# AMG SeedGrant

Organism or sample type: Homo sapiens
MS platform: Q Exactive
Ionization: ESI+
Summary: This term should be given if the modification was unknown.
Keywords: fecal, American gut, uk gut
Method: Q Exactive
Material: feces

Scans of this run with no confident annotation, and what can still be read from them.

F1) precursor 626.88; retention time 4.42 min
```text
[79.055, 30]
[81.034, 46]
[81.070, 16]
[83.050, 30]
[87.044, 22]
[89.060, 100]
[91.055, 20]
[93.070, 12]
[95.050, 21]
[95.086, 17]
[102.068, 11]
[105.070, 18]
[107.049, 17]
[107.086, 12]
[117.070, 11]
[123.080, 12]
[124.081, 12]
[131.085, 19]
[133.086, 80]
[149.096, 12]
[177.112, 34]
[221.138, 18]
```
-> By mass alone: 149.096 C10H13O+, 131.085 C10H11+, 117.070 C9H9+, 107.086 C8H11+, 107.049 C7H7O+, 105.070 C8H9+, 95.086 C7H11+, 95.050 C6H7O+, 93.070 C7H9+, 91.055 C7H7+, 89.060 C4H9O2+, 87.044 C4H7O2+, 83.050 C5H7O+, 81.070 C6H9+, 81.034 C5H5O+, 79.055 C6H7+. Commonly read as 91.055 (benzyl or tropylium), 89.060 (polyethylene glycol unit), though other structures fit.

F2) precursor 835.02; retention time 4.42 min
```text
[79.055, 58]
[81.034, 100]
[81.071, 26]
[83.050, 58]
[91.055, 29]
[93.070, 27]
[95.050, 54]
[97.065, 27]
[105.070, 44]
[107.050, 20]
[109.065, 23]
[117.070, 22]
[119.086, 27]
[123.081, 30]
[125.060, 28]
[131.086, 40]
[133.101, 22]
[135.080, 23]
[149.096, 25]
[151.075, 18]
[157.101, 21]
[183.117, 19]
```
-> By mass alone: 157.101 C12H13+, 131.086 C10H11+, 125.060 C7H9O2+, 123.081 C8H11O+, 119.086 C9H11+, 117.070 C9H9+, 109.065 C7H9O+, 107.050 C7H7O+, 105.070 C8H9+, 97.065 C6H9O+, 95.050 C6H7O+, 93.070 C7H9+, 91.055 C7H7+, 83.050 C5H7O+, 81.071 C6H9+, 81.034 C5H5O+, 79.055 C6H7+. Commonly read as 91.055 (benzyl or tropylium), though other structures fit.

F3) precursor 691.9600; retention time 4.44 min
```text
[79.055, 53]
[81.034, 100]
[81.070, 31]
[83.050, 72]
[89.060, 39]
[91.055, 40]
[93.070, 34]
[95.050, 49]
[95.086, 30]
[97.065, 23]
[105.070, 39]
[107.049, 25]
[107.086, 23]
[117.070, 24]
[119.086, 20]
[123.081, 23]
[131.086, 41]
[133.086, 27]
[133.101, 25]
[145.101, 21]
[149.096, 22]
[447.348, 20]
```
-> By mass alone: 145.101 C11H13+, 131.086 C10H11+, 123.081 C8H11O+, 119.086 C9H11+, 117.070 C9H9+, 107.086 C8H11+, 107.049 C7H7O+, 105.070 C8H9+, 97.065 C6H9O+, 95.086 C7H11+, 95.050 C6H7O+, 93.070 C7H9+, 91.055 C7H7+, 89.060 C4H9O2+, 83.050 C5H7O+, 81.070 C6H9+, 81.034 C5H5O+, 79.055 C6H7+. Commonly read as 91.055 (benzyl or tropylium), 89.060 (polyethylene glycol unit), though other structures fit.

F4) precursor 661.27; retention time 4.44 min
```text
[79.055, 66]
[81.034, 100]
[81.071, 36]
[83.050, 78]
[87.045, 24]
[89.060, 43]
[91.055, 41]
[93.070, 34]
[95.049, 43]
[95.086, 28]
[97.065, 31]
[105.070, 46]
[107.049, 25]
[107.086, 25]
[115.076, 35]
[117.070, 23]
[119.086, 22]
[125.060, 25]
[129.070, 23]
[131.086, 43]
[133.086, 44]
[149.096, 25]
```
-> By mass alone: 149.096 C10H13O+, 131.086 C10H11+, 129.070 C10H9+, 119.086 C9H11+, 117.070 C9H9+, 115.076 C6H11O2+, 107.086 C8H11+, 107.049 C7H7O+, 105.070 C8H9+, 97.065 C6H9O+, 95.086 C7H11+, 95.049 C6H7O+, 93.070 C7H9+, 91.055 C7H7+, 89.060 C4H9O2+, 87.045 C4H7O2+, 83.050 C5H7O+, 81.071 C6H9+, 81.034 C5H5O+, 79.055 C6H7+. Commonly read as 91.055 (benzyl or tropylium), 89.060 (polyethylene glycol unit), though other structures fit.

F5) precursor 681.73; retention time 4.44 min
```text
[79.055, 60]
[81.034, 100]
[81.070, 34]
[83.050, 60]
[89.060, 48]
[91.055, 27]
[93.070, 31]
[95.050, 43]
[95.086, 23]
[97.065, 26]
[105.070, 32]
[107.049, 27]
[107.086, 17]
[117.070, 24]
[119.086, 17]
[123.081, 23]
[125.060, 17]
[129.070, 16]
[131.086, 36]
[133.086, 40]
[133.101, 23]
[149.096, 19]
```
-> By mass alone: 149.096 C10H13O+, 131.086 C10H11+, 129.070 C10H9+, 125.060 C7H9O2+, 123.081 C8H11O+, 119.086 C9H11+, 117.070 C9H9+, 107.086 C8H11+, 107.049 C7H7O+, 105.070 C8H9+, 97.065 C6H9O+, 95.086 C7H11+, 95.050 C6H7O+, 93.070 C7H9+, 91.055 C7H7+, 89.060 C4H9O2+, 83.050 C5H7O+, 81.070 C6H9+, 81.034 C5H5O+, 79.055 C6H7+. Commonly read as 91.055 (benzyl or tropylium), 89.060 (polyethylene glycol unit), though other structures fit.

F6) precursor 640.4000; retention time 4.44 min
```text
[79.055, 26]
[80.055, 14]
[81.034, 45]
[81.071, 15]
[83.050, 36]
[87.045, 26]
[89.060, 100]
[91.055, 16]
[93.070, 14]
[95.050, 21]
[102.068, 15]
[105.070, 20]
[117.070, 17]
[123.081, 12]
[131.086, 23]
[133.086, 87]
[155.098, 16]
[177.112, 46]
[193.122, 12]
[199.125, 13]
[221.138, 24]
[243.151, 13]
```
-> By mass alone: 131.086 C10H11+, 117.070 C9H9+, 105.070 C8H9+, 95.050 C6H7O+, 93.070 C7H9+, 91.055 C7H7+, 89.060 C4H9O2+, 87.045 C4H7O2+, 83.050 C5H7O+, 81.071 C6H9+, 81.034 C5H5O+, 79.055 C6H7+. Commonly read as 91.055 (benzyl or tropylium), 89.060 (polyethylene glycol unit), though other structures fit.

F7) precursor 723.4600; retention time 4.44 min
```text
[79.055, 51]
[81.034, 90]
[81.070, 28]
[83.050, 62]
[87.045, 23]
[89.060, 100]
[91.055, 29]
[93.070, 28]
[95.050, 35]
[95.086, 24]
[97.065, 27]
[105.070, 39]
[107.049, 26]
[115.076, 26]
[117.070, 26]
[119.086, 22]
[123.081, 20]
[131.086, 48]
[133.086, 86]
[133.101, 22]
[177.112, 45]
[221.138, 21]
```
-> By mass alone: 131.086 C10H11+, 123.081 C8H11O+, 119.086 C9H11+, 117.070 C9H9+, 115.076 C6H11O2+, 107.049 C7H7O+, 105.070 C8H9+, 97.065 C6H9O+, 95.086 C7H11+, 95.050 C6H7O+, 93.070 C7H9+, 91.055 C7H7+, 89.060 C4H9O2+, 87.045 C4H7O2+, 83.050 C5H7O+, 81.070 C6H9+, 81.034 C5H5O+, 79.055 C6H7+. Commonly read as 91.055 (benzyl or tropylium), 89.060 (polyethylene glycol unit), though other structures fit.

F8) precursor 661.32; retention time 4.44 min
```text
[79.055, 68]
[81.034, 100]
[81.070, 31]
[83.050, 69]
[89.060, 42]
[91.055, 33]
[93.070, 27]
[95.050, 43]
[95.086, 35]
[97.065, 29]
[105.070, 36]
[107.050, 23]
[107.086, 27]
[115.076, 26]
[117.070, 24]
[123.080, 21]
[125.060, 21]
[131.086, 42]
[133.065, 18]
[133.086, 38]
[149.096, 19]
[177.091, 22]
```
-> By mass alone: 131.086 C10H11+, 117.070 C9H9+, 115.076 C6H11O2+, 107.086 C8H11+, 107.050 C7H7O+, 105.070 C8H9+, 97.065 C6H9O+, 95.086 C7H11+, 95.050 C6H7O+, 93.070 C7H9+, 91.055 C7H7+, 89.060 C4H9O2+, 83.050 C5H7O+, 81.070 C6H9+, 81.034 C5H5O+, 79.055 C6H7+. Commonly read as 91.055 (benzyl or tropylium), 89.060 (polyethylene glycol unit), though other structures fit.

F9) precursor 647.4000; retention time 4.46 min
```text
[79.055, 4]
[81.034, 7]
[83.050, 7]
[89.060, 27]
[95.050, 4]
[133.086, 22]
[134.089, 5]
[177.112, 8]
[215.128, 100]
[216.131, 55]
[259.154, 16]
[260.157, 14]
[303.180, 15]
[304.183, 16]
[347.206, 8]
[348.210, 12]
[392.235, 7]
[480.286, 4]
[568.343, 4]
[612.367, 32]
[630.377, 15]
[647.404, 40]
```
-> C29H60NO14+; most likely C29H56O14 as [M+NH4]+. No structure assigned. The selected precursor is its M+1 isotope peak. Estimated probability 0.73.

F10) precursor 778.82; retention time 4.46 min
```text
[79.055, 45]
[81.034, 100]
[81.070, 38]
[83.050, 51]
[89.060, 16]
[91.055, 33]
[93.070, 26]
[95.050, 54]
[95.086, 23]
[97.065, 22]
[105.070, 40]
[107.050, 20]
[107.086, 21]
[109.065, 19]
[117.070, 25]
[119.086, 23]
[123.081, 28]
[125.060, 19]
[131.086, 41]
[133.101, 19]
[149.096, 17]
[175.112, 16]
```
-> By mass alone: 131.086 C10H11+, 125.060 C7H9O2+, 119.086 C9H11+, 117.070 C9H9+, 109.065 C7H9O+, 107.086 C8H11+, 107.050 C7H7O+, 105.070 C8H9+, 97.065 C6H9O+, 95.086 C7H11+, 95.050 C6H7O+, 93.070 C7H9+, 91.055 C7H7+, 89.060 C4H9O2+, 83.050 C5H7O+, 81.070 C6H9+, 81.034 C5H5O+, 79.055 C6H7+. Commonly read as 91.055 (benzyl or tropylium), 89.060 (polyethylene glycol unit), though other structures fit.

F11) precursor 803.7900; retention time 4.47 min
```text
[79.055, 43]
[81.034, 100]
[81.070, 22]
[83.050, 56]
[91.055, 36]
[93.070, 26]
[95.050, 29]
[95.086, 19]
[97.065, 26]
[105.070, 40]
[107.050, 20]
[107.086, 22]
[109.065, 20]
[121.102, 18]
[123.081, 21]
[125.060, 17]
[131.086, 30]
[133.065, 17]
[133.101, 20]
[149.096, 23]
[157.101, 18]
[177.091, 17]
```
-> By mass alone: 157.101 C12H13+, 131.086 C10H11+, 125.060 C7H9O2+, 123.081 C8H11O+, 121.102 C9H13+, 109.065 C7H9O+, 107.086 C8H11+, 107.050 C7H7O+, 105.070 C8H9+, 97.065 C6H9O+, 95.086 C7H11+, 95.050 C6H7O+, 93.070 C7H9+, 91.055 C7H7+, 83.050 C5H7O+, 81.070 C6H9+, 81.034 C5H5O+, 79.055 C6H7+. Commonly read as 91.055 (benzyl or tropylium), though other structures fit.

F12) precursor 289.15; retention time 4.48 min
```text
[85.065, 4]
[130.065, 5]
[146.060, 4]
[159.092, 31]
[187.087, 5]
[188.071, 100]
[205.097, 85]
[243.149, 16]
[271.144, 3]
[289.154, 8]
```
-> By mass alone: 159.092 C10H11N2+, 130.065 C9H8N+. Commonly read as 159.092 (tryptophan immonium), though other structures fit.

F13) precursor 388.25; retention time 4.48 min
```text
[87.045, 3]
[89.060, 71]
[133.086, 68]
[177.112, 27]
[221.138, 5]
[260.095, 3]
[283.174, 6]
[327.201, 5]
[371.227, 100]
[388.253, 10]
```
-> By mass alone: 89.060 C4H9O2+. Commonly read as 89.060 (polyethylene glycol unit), though other structures fit.

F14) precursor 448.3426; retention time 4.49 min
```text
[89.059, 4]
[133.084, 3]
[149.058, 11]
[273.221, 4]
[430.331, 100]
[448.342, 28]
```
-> No confident match or formula.

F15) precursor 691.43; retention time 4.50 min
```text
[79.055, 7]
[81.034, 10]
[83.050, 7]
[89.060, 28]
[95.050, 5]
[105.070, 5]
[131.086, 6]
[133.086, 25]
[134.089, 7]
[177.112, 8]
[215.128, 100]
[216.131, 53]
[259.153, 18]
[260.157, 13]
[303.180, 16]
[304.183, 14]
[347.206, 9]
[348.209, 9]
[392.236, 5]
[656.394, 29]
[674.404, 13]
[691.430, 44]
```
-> By mass alone: 131.086 C10H11+, 95.050 C6H7O+, 89.060 C4H9O2+, 83.050 C5H7O+, 81.034 C5H5O+, 79.055 C6H7+. Commonly read as 89.060 (polyethylene glycol unit), though other structures fit.

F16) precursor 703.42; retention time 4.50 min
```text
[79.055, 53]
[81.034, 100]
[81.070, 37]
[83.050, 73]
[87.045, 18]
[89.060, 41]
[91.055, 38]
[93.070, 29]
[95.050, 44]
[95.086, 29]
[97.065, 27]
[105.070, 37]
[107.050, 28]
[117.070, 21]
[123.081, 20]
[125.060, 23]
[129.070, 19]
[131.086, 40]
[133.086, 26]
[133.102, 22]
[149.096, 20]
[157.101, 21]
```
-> By mass alone: 157.101 C12H13+, 131.086 C10H11+, 129.070 C10H9+, 125.060 C7H9O2+, 123.081 C8H11O+, 117.070 C9H9+, 107.050 C7H7O+, 105.070 C8H9+, 97.065 C6H9O+, 95.086 C7H11+, 95.050 C6H7O+, 93.070 C7H9+, 91.055 C7H7+, 89.060 C4H9O2+, 87.045 C4H7O2+, 83.050 C5H7O+, 81.070 C6H9+, 81.034 C5H5O+, 79.055 C6H7+. Commonly read as 91.055 (benzyl or tropylium), 89.060 (polyethylene glycol unit), though other structures fit.

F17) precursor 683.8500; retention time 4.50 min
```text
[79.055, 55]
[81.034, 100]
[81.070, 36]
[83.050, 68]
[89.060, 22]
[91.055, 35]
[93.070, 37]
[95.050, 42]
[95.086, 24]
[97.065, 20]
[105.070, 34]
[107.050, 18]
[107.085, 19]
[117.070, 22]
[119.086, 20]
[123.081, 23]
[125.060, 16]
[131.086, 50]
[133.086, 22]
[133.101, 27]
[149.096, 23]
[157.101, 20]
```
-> By mass alone: 157.101 C12H13+, 131.086 C10H11+, 125.060 C7H9O2+, 123.081 C8H11O+, 119.086 C9H11+, 117.070 C9H9+, 107.085 C8H11+, 107.050 C7H7O+, 105.070 C8H9+, 97.065 C6H9O+, 95.086 C7H11+, 95.050 C6H7O+, 93.070 C7H9+, 91.055 C7H7+, 89.060 C4H9O2+, 83.050 C5H7O+, 81.070 C6H9+, 81.034 C5H5O+, 79.055 C6H7+. Commonly read as 91.055 (benzyl or tropylium), 89.060 (polyethylene glycol unit), though other structures fit.

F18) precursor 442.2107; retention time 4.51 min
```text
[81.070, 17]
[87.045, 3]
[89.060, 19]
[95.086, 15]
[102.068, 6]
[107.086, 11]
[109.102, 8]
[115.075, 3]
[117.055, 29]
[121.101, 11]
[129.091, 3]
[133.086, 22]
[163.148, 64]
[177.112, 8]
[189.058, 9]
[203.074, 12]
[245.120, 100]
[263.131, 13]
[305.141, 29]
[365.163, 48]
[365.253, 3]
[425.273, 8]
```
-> By mass alone: 163.148 C12H19+, 121.101 C9H13+, 117.055 C5H9O3+, 109.102 C8H13+, 107.086 C8H11+, 95.086 C7H11+, 89.060 C4H9O2+, 81.070 C6H9+. Commonly read as 89.060 (polyethylene glycol unit), though other structures fit.

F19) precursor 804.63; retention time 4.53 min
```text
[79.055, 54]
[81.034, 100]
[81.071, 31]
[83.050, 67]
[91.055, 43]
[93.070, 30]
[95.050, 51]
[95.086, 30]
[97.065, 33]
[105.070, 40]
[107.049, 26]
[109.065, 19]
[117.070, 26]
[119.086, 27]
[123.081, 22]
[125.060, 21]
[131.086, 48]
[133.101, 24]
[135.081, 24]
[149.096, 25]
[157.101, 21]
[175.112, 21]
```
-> By mass alone: 157.101 C12H13+, 149.096 C10H13O+, 135.081 C9H11O+, 131.086 C10H11+, 123.081 C8H11O+, 119.086 C9H11+, 117.070 C9H9+, 109.065 C7H9O+, 107.049 C7H7O+, 105.070 C8H9+, 97.065 C6H9O+, 95.086 C7H11+, 95.050 C6H7O+, 93.070 C7H9+, 91.055 C7H7+, 83.050 C5H7O+, 81.071 C6H9+, 81.034 C5H5O+, 79.055 C6H7+. Commonly read as 91.055 (benzyl or tropylium), though other structures fit.

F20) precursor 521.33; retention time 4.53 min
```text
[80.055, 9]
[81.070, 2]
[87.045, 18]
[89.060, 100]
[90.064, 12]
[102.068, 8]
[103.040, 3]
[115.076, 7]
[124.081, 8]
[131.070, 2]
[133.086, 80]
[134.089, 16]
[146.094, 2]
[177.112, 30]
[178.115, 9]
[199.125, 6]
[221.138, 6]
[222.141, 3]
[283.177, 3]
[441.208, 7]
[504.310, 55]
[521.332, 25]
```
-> By mass alone: 115.076 C6H11O2+, 89.060 C4H9O2+, 87.045 C4H7O2+. Commonly read as 89.060 (polyethylene glycol unit), though other structures fit.

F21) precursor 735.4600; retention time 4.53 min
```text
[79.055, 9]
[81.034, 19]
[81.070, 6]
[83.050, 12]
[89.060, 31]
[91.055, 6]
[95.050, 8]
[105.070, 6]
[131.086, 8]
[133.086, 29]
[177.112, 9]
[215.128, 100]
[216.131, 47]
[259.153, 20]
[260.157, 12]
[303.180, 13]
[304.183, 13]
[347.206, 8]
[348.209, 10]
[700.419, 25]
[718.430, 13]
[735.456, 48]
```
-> By mass alone: 131.086 C10H11+, 105.070 C8H9+, 95.050 C6H7O+, 91.055 C7H7+, 89.060 C4H9O2+, 83.050 C5H7O+, 81.070 C6H9+, 81.034 C5H5O+, 79.055 C6H7+. Commonly read as 89.060 (polyethylene glycol unit), though other structures fit.

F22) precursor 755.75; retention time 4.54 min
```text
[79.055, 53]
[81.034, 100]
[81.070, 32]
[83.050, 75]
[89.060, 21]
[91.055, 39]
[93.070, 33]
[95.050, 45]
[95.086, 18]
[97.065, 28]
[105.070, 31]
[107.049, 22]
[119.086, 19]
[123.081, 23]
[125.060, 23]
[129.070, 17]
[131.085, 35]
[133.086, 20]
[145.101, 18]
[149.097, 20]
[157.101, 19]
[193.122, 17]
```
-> By mass alone: 157.101 C12H13+, 149.097 C10H13O+, 145.101 C11H13+, 131.085 C10H11+, 129.070 C10H9+, 123.081 C8H11O+, 119.086 C9H11+, 107.049 C7H7O+, 105.070 C8H9+, 97.065 C6H9O+, 95.086 C7H11+, 95.050 C6H7O+, 93.070 C7H9+, 91.055 C7H7+, 89.060 C4H9O2+, 83.050 C5H7O+, 81.070 C6H9+, 81.034 C5H5O+, 79.055 C6H7+. Commonly read as 91.055 (benzyl or tropylium), 89.060 (polyethylene glycol unit), though other structures fit.
